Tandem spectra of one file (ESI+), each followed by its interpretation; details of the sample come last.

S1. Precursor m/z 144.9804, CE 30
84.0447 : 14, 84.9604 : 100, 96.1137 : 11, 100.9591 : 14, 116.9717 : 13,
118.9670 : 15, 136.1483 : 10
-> Likely inorganic or metal-containing ion. Eluted at 18.5 min.

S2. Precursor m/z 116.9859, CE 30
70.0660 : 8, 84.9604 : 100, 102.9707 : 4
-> Likely inorganic or metal-containing ion. Eluted at 18.5 min.

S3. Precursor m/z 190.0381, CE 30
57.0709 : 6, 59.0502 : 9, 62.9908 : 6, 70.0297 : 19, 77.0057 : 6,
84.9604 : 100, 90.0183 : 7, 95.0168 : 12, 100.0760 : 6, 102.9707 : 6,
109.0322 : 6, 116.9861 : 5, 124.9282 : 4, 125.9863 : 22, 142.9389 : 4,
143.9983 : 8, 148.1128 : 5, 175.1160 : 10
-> No confident match or formula. Eluted at 18.5 min.

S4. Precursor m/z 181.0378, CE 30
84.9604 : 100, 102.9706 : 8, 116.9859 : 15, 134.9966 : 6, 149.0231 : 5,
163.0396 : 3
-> Likely inorganic or metal-containing ion. Eluted at 18.5 min.

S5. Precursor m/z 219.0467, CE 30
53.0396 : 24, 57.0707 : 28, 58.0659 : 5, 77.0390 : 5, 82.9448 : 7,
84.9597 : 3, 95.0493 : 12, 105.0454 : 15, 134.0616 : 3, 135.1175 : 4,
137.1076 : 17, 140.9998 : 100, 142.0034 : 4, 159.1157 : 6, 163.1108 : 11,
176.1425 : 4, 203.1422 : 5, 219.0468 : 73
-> Tentative composition C12H11O2S+. This ion alone may not settle the call. Eluted at 18.5 min.

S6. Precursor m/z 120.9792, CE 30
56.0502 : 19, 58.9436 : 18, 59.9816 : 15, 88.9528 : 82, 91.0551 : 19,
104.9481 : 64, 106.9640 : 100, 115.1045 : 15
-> Likely inorganic or metal-containing ion. Eluted at 18.5 min.

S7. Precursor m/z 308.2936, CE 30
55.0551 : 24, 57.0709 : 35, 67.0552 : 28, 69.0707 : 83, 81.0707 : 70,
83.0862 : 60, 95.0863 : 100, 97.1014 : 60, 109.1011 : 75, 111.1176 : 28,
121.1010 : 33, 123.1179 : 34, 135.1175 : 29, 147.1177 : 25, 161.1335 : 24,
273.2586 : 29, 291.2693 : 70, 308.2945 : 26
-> Tentatively the lipid FA 20:2 amide (C20H37NO, [M+H]+). Eluted at 18.5 min.
Fragment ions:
  55.0551: C4H7+
  57.0709: C4H9+
  67.0552: C5H7+
  69.0707: C5H9+
  81.0707: C6H9+
  83.0862: C6H11+
  95.0863: C7H11+
  97.1014: C7H13+
  109.1011: C8H13+
  111.1176: C8H15+
  121.1010: C9H13+
  123.1179: C9H15+
  135.1175: C10H15+
  147.1177: C11H15+
  161.1335: C12H17+
  273.2586: C20H33+
  291.2693: C20H35O+
  308.2945: precursor

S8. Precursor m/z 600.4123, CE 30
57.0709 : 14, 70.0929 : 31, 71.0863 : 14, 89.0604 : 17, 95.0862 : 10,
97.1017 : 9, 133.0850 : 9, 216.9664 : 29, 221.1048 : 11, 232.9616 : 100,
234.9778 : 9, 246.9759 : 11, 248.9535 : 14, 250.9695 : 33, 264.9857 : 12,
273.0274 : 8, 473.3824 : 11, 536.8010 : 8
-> Low-mass fragments fit 97.1017 C7H13+, 95.0862 C7H11+, 89.0604 C4H9O2+, 71.0863 C5H11+. Eluted at 18.5 min.

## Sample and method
Sample origin: Homo sapiens
Instrument: Agilent 6545 QTOF
Extract: 80% methanol
Material: breast cancer cells
Strain: MDA-MB-231
Genotype: control (empty vector)
Sample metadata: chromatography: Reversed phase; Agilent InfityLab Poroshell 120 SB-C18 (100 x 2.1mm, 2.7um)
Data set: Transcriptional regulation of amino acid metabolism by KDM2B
